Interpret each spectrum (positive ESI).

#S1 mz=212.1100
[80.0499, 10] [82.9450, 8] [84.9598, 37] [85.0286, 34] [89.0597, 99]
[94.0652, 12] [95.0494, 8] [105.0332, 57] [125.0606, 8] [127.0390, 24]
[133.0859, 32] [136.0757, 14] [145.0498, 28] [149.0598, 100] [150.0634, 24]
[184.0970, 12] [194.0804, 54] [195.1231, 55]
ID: Low-mass fragments fit 136.0757 C8H10NO+, 95.0494 C6H7O+, 94.0652 C6H8N+, 80.0499 C5H6N+. RT = 0.2 min

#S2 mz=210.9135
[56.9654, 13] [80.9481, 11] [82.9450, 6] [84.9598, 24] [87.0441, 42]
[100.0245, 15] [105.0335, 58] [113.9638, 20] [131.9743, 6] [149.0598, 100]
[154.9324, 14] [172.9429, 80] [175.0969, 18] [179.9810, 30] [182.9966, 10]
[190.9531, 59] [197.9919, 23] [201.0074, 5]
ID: Likely inorganic or metal-containing ion. This scan alone may not settle the call. RT = 0.3 min

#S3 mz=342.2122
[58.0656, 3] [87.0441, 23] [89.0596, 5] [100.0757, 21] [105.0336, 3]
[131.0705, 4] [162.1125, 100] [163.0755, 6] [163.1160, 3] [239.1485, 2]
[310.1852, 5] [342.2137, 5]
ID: Formula candidates: C14H32NO8+ (score 0.77, explains 93%). Assuming C14H32NO8+: fragment formulas: 310.1852 C13H28NO7+, 163.0755 C10H11O2+, 162.1125 C7H16NO3+, 89.0596 C4H9O2+, 87.0441 C4H7O2+. RT = 0.5 min

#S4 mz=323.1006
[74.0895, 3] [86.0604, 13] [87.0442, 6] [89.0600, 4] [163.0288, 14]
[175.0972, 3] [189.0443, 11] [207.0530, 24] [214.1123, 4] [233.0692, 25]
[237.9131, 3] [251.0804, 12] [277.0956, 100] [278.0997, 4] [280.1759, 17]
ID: Likely metal adduct ion. RT = 1.0 min

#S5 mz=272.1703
[59.0499, 2] [84.9602, 7] [87.0441, 100][C4H7O2+] [89.0600, 6][C4H9O2+] [103.0396, 7][C4H7O3+]
[131.0703, 16][C6H11O3+] [192.9106, 6] [210.9217, 2] [219.1228, 22][C10H19O5+ loss of 2 H2O + NH3] [237.1338, 3]
[248.8996, 3] [254.1313, 2]
ID: C10H26NO7+; most likely C10H22O7 as [M+NH4]+. No structure assigned. RT = 0.9 min

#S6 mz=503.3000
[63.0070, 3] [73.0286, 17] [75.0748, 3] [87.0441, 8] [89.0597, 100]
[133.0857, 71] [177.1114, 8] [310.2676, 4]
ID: Formula candidates: C29H43O7+ (score 0.83, explains 89%). Top candidate: [M+H]+ of C29H42O7. Assuming C29H43O7+: fragments: 87.0441 C4H7O2+, 73.0286 C3H5O2+. RT = 1.0 min

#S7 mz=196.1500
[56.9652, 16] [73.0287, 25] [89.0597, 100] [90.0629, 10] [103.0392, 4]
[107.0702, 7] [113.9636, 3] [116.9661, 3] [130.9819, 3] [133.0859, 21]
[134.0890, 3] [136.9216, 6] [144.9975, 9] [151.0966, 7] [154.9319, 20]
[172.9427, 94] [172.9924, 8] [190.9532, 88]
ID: No confident match or formula. RT = 0.4 min

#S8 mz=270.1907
[59.0496, 2] [73.0288, 3] [84.9598, 3] [87.0441, 55][C4H7O2+] [89.0597, 8][C4H9O2+]
[103.0392, 2] [109.0284, 2] [131.0702, 3] [133.0858, 6] [175.0965, 100][C8H15O4+ loss of C3H13NO2]
[176.0997, 5] [193.1070, 13][C8H17O5+ loss of C3H11NO] [219.0173, 2]
ID: Ion formula probably C11H28NO6+. RT = 0.6 min

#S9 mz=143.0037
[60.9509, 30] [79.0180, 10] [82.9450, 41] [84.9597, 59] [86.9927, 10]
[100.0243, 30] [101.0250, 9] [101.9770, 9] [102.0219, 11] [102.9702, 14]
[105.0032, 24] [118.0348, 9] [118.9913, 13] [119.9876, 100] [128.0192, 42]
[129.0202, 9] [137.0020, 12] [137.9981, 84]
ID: Reads as calcium adduct ion (CaC7H5N+). RT = 0.3 min

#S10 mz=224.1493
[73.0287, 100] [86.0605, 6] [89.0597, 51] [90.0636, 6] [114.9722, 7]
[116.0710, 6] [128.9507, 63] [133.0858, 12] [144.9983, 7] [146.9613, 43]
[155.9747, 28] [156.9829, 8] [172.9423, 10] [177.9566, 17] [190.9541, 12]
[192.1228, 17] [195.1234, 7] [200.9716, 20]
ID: Ion formula probably C9H22NO5+. Much of the strong signal is not assigned to this ion. RT = 0.4 min

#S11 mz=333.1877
[80.9483, 3] [89.0598, 3][C4H9O2+] [89.9699, 3] [105.0337, 3][C7H5O+] [149.0595, 67][C9H9O2+]
[150.0635, 12] [245.8468, 3] [301.1257, 4] [333.1885, 100][C14H30NaO7+ (precursor)]
ID: C14H30NaO7+; most likely C14H30O7 as [M+Na]+. No structure assigned. This ion alone may not settle the call. RT = 1.9 min

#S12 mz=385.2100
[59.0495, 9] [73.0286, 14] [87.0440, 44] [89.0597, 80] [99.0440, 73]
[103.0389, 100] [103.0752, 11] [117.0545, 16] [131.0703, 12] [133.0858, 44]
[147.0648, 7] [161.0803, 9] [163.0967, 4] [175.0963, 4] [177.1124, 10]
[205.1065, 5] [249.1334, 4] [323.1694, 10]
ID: Low-mass fragments fit 131.0703 C6H11O3+, 117.0545 C5H9O3+, 103.0389 C4H7O3+, 89.0597 C4H9O2+, 87.0440 C4H7O2+, 73.0286 C3H5O2+, 59.0495 C3H7O+. Possible markers: 89.0597 (polyethylene glycol unit). RT = 1.8 min

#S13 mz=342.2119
[87.0441, 77][C4H7O2+] [89.0596, 73][C4H9O2+] [103.0388, 100][C4H7O3+] [103.0752, 7][C5H11O2+] [105.0337, 8][C7H5O+]
[131.0702, 30][C6H11O3+] [133.0858, 45] [147.0654, 17][C6H11O4+] [163.0754, 16][C10H11O2+] [163.0966, 10][C7H15O4+]
[175.0959, 18][C8H15O4+] [177.1120, 21][C8H17O4+] [191.0909, 13] [251.1483, 14][C11H23O6+ loss of C3H9NO2] [269.1592, 11][C11H25O7+ loss of C3H7NO]
[279.1440, 9][C12H23O7+ loss of C2H9NO] [297.1535, 79][C12H25O8+ loss of C2H7N] [342.2121, 9][C14H32NO8+ (precursor)]
ID: [M+NH4]+ of C14H28O8; a weak lead is CCOC(=O)COCCOCCOCCOCCOCCO or something close to it. RT = 1.4 min.
Possible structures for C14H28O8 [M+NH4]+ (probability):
0.42 CCOC(=O)COCCOCCOCCOCCOCCO
0.58 something else

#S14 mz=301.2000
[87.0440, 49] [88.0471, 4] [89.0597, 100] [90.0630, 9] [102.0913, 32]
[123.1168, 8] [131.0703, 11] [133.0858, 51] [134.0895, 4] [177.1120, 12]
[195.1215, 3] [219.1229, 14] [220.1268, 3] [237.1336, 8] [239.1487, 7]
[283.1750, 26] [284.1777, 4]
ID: Low-mass fragments fit 131.0703 C6H11O3+, 123.1168 C9H15+, 102.0913 C5H12NO+, 89.0597 C4H9O2+, 87.0440 C4H7O2+. Possible markers: 89.0597 (polyethylene glycol unit). RT = 0.8 min

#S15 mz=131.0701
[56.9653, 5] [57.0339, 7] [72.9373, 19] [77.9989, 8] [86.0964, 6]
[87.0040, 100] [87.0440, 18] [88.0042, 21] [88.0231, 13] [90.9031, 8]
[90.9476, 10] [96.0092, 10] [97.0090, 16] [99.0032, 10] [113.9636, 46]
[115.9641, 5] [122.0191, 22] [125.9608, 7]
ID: Ion formula probably C6H11O3+. This spectrum alone may not be enough to confirm it. Much of the strong signal is not assigned to this ion. RT = 1.6 min

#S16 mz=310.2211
[73.0286, 73][C3H5O2+] [80.9484, 2] [87.0442, 9][C4H7O2+] [89.0597, 100][C4H9O2+] [99.0440, 3]
[107.0700, 2] [115.0753, 92][C6H11O2+] [117.0547, 3] [133.0858, 52] [151.0968, 3]
[159.1015, 24][C8H15O3+] [177.1121, 11][C8H17O4+] [195.1227, 4] [247.1528, 16][C12H23O5+ loss of C2H9NO] [265.1634, 2]
[283.1739, 7] [310.2205, 13][C14H32NO6+ (precursor)]
ID: Ion formula probably C14H32NO6+. This ion alone may not settle the call. RT = 1.8 min

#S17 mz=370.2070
[73.0284, 14][C3H5O2+] [87.0440, 37][C4H7O2+] [89.0597, 100][C4H9O2+] [99.0440, 23][C5H7O2+] [115.0396, 2]
[117.0549, 4][C5H9O3+] [131.0703, 12][C6H11O3+] [133.0859, 57] [177.1122, 16][C8H17O4+] [212.1444, 2]
[239.1501, 3] [279.1429, 8][C12H23O7+ loss of C3H9NO2] [368.2907, 2]
ID: C15H32NO9+; most likely C15H28O9 as [M+NH4]+. No structure assigned. This scan alone may not settle the call. RT = 1.7 min

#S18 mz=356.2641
[73.0286, 53][C3H5O2+] [81.0699, 5][C6H9+] [87.0440, 8][C4H7O2+] [89.0597, 100][C4H9O2+] [90.0630, 5]
[99.0440, 2] [99.0803, 20][C6H11O+] [117.0907, 2] [127.0753, 2] [133.0858, 36]
[151.0964, 2] [177.1123, 19][C8H17O4+] [195.1229, 11][C8H19O5+] [283.1743, 6][C12H27O7+ loss of C4H11N] [293.1958, 5][C14H29O6+ loss of C2H9NO]
[311.2052, 57][C14H31O7+ loss of C2H7N] [312.2086, 4]
ID: C16H38NO7+; most likely C16H34O7 as [M+NH4]+. No structure assigned. This scan alone may not settle the call. RT = 1.9 min

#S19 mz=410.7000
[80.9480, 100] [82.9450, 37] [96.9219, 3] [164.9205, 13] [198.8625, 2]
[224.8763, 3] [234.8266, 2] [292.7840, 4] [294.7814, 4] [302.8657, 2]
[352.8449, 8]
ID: Likely inorganic or metal-containing ion. RT = 0.3 min

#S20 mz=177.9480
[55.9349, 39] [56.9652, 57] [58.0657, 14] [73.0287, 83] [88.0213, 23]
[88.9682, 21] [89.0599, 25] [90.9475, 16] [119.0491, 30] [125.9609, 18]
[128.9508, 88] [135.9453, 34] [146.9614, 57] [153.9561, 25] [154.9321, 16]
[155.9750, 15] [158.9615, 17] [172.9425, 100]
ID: Likely inorganic or metal-containing ion. RT = 0.8 min

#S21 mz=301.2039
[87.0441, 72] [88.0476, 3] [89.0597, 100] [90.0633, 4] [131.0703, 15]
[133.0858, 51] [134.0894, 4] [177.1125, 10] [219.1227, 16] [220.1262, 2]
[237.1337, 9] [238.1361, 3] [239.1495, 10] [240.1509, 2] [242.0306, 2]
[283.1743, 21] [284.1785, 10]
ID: Low-mass fragments fit 89.0597 C4H9O2+, 87.0441 C4H7O2+. Possible markers: 89.0597 (polyethylene glycol unit). RT = 1.0 min

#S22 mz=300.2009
[87.0441, 98][C4H7O2+] [88.0474, 2] [89.0597, 100][C4H9O2+] [131.0703, 24][C6H11O3+] [133.0859, 65]
[177.1125, 17] [195.1224, 4][C8H19O5+] [219.1226, 39][C10H19O5+ loss of C2H11NO2] [237.1336, 13][C10H21O6+ loss of C2H9NO] [239.1492, 2]
[283.1747, 39][C12H27O7+ loss of NH3]
ID: [M+NH4]+ of C12H26O7, probably Hexaethylene glycol, OCCOCCOCCOCCOCCOCCO. Class: Organooxygen compounds. RT = 0.6 min.
Possible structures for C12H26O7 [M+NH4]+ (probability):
0.81 Hexaethylene glycol, OCCOCCOCCOCCOCCOCCO
0.19 something else

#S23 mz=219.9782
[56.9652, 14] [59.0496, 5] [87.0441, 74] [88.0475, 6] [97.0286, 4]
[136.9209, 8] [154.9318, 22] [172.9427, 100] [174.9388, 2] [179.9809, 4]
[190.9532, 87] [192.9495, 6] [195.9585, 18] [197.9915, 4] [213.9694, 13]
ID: Likely inorganic or metal-containing ion. RT = 0.6 min

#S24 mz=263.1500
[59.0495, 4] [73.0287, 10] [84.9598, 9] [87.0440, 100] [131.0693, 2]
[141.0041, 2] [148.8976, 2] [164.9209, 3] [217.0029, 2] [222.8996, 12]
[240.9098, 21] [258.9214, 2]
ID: Low-mass fragments fit 87.0440 C4H7O2+, 73.0287 C3H5O2+. Formula candidates: C13H19N4O2+ (score 0.17, explains 47%). RT = 1.3 min

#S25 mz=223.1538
[69.0701, 8][C5H9+] [73.0286, 98][C3H5O2+] [81.0700, 11][C6H9+] [87.0441, 12][C4H7O2+] [89.0596, 100][C4H9O2+]
[99.0803, 30][C6H11O+] [101.0601, 4][C5H9O2+] [107.0703, 15][C4H11O3+] [117.0909, 5][C6H13O2+] [133.0858, 16]
[141.9591, 4] [151.0968, 4] [155.9746, 15] [176.9810, 4] [177.9563, 10]
[195.1229, 10][C8H19O5+ loss of C2H4] [200.9722, 12] [223.1544, 4][C10H23O5+ (precursor)]
ID: [M+H]+ of C10H22O5; a weak lead is 3,6,9,12-Tetraoxatetradecan-1-ol, CCOCCOCCOCCOCCO or something close to it. RT = 1.5 min.
Possible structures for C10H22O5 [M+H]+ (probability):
0.40 3,6,9,12-Tetraoxatetradecan-1-ol, CCOCCOCCOCCOCCO
0.60 something else

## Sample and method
Source given for the study: environmental samples
Acquired on: Q Exactive
Preparation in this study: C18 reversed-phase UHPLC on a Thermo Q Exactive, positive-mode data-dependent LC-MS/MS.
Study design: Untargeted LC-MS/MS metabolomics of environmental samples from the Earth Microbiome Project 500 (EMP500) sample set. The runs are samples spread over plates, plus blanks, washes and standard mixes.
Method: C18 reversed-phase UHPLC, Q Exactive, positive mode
Study: EMP 500 Metabolomics
Repository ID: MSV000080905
